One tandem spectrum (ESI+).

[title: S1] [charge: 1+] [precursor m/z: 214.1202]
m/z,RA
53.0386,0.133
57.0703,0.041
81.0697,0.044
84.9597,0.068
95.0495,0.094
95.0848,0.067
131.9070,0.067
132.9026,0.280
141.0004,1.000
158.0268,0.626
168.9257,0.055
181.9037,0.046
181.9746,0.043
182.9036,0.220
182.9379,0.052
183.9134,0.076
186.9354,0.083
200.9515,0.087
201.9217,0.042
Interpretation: The ion is C12H17NNaO+. This ion alone may not settle the call. Some main peaks are unassigned, so the spectrum may be mixed. It comes off at 11.2 min.

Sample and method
Source: Mus musculus
Acquired on: Q Exactive HF
Material: pancreatic islets
Project: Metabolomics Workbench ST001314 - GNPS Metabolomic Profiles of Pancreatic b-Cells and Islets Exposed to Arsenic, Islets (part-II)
